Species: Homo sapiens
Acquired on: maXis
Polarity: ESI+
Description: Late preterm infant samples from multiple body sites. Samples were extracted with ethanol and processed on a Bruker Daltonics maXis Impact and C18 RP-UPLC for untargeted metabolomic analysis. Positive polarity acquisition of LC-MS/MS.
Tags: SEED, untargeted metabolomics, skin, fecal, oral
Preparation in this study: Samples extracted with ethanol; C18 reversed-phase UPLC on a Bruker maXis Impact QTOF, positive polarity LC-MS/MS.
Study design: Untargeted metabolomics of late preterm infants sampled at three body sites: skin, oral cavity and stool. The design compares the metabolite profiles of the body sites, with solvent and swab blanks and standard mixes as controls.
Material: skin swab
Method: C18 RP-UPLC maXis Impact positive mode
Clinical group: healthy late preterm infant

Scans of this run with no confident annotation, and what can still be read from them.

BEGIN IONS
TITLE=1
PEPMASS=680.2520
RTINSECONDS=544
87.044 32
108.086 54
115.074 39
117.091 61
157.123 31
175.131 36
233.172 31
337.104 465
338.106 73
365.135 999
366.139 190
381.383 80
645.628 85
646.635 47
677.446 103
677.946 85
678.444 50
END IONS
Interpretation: Ranked ion formulas (unconfirmed): C39H38NO10+ (64% of fragment height). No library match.

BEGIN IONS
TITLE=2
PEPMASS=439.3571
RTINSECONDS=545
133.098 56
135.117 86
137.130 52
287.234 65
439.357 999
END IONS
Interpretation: Ion formula C30H47O2+; adduct and structure open. A better scan would help confirm this.
Fragment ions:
  439.357 C30H47O2+ (precursor)
  287.234 C20H31O+
  135.117 C10H15+

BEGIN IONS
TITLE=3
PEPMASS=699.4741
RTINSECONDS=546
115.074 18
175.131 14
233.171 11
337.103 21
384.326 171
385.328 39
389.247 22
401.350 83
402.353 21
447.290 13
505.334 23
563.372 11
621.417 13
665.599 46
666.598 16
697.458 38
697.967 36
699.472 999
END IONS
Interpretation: A weak lead: PC 30:4, C38H68NO8P, [M+H]+. What was isolated is the M+1 isotope of that ion.

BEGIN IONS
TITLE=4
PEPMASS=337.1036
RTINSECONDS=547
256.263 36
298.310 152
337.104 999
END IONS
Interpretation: Tentative composition C18H18NaO5+. A better scan would help confirm this.

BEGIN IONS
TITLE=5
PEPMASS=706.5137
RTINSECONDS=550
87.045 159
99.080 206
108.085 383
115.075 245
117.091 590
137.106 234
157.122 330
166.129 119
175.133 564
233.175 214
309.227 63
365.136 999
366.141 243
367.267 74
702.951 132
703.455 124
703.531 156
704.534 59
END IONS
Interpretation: Tentative composition C41H73NO6P+. Another ion of the same compound would help confirm this.

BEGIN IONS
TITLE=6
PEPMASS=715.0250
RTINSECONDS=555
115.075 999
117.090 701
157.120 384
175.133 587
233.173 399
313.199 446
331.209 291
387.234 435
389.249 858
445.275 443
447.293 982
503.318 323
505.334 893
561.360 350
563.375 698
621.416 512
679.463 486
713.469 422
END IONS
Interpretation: No formula scored well. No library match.

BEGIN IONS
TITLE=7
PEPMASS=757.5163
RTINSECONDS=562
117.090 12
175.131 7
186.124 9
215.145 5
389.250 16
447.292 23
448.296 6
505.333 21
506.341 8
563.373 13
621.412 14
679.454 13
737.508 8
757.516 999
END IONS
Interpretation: Tentative composition C43H75NaO7P+. Another ion of the same compound would help confirm this.
Fragment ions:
  757.516 C43H75NaO7P+ (precursor)
  215.145 C15H19O+
  117.090 C6H13O2+

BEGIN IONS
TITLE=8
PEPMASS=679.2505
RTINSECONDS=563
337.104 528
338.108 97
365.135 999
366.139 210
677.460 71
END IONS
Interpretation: Ranked ion formulas (unconfirmed): C29H43O18+ (76% of fragment height). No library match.

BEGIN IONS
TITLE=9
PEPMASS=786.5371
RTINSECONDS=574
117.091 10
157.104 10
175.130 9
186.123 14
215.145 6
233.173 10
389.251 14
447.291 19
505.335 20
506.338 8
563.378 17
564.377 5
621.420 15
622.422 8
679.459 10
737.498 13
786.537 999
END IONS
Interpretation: Tentative composition C44H78NNaO7P+. Another ion of the same compound would help confirm this.
Fragment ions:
  786.537 C44H78NNaO7P+ (precursor)
  233.173 C12H25O4+
  215.145 C15H19O+
  117.091 C6H13O2+

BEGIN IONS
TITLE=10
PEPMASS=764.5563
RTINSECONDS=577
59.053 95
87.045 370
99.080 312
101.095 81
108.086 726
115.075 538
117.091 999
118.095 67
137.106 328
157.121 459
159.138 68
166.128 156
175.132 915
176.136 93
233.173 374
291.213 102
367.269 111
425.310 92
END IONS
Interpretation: Tentative composition C44H79NO7P+. A better scan would help confirm this.
Fragment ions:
  291.213 C22H27+
  233.173 C12H25O4+
  175.132 C9H19O3+
  159.138 C9H19O2+
  157.121 C9H17O2+
  117.091 C6H13O2+
  115.075 C6H11O2+
  101.095 C6H13O+
  99.080 C6H11O+
  87.045 C4H7O2+

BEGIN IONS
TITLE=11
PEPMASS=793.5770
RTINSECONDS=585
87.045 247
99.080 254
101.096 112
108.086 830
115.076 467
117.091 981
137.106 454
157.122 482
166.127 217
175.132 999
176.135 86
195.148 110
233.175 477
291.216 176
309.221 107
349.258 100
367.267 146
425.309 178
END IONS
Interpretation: Tentative composition C46H82O8P+. Another ion of the same compound would help confirm this.
Fragment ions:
  291.216 C15H31O5+
  233.175 C12H25O4+
  175.132 C9H19O3+
  157.122 C9H17O2+
  117.091 C6H13O2+
  115.076 C6H11O2+
  101.096 C6H13O+
  99.080 C6H11O+
  87.045 C4H7O2+

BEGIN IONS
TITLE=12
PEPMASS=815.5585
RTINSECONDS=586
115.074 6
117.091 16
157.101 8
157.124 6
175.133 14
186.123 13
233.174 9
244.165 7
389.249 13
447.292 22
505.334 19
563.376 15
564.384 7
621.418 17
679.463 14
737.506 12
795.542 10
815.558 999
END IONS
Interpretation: Tentative composition C46H81NaO8P+. Another ion of the same compound would help confirm this.
Fragment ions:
  815.558 C46H81NaO8P+ (precursor)
  737.506 C40H75NaO8P+ (C6H6 lost)
  233.174 C12H25O4+
  175.133 C9H19O3+
  157.124 C9H17O2+
  157.101 C12H13+
  117.091 C6H13O2+
  115.074 C6H11O2+

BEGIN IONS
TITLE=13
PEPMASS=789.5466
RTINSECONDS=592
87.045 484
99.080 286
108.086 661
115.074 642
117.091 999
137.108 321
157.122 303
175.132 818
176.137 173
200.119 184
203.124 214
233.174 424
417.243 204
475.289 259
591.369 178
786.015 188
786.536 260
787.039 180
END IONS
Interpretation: By mass alone: 137.108 C8H13N2+, 87.045 C4H7O2+. No formula scored well. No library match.

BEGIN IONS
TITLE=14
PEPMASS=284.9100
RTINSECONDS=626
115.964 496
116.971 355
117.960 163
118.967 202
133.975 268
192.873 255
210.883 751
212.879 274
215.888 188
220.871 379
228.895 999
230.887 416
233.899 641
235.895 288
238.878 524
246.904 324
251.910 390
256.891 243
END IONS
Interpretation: Reads as inorganic or metal-containing ion.

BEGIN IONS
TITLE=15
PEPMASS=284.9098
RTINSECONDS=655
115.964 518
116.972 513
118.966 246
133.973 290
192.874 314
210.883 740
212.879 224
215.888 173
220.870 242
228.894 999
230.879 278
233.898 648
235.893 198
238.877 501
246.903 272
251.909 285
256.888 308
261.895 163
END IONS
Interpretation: Reads as inorganic or metal-containing ion.
